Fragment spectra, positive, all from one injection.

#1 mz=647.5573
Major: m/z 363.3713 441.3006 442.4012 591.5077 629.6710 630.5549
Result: Tentative composition C39H76NaO5+. This ion alone may not settle the call. tR 25.1 min.

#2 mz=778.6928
Major: m/z 479.3957 [C29H53NO4+•] 493.4144 [C30H55NO4+•] 507.4061 [C31H55O5+] 519.4229 521.4473 533.4528 535.4593 [C33H61NO4+•] 547.4675 561.4635 761.6865 [C48H91NO5+•]
Minor: m/z 481.4066 505.4462 [C29H61O6+] 549.4855 [C35H65O4+] 575.5026 [C37H67O4+] 743.5797 760.9368
Result: The ion is C48H92NO6+. Class: Glycerolipids. This scan alone may not settle the call. Confidence 0.97. tR 26.2 min.

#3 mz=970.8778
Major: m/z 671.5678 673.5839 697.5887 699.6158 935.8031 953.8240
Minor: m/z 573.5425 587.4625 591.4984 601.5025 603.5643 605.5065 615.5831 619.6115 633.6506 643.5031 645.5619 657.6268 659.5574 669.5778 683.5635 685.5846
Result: Tentative composition C62H116NO6+. Much of the strong signal is not assigned to this ion. tR 28.7 min.

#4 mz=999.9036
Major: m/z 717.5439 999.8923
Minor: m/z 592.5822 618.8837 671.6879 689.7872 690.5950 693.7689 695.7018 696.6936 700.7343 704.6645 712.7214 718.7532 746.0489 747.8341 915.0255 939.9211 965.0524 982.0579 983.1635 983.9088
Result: Tentative composition C63H119N2O6+. This ion alone may not settle the call. tR 28.8 min.

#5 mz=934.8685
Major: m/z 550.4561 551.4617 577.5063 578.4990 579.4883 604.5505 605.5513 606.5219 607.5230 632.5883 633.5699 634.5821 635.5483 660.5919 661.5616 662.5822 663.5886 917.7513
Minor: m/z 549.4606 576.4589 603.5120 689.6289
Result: Tentative composition C59H114NO6+. What was isolated is the M+2 isotope of that ion. Confidence 0.69. tR 28.9 min.

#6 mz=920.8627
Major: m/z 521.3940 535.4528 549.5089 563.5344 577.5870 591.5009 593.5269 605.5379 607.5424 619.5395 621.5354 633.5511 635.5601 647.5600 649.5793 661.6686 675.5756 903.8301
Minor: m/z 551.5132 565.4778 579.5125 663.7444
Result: Tentative composition C58H114NO6+. tR 29.2 min.

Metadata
Species: Homo sapiens
MS platform: LTQ Orbitrap Velos
Material: cultured cells (lipid extract)
Strain: Huh7 cell line
Treatment: mock infection
Time: 48 h post infection
Method: positive ion mode lipidomics, LC-MS/MS
Title: A global lipid map defines a network essential for Zika virus replication
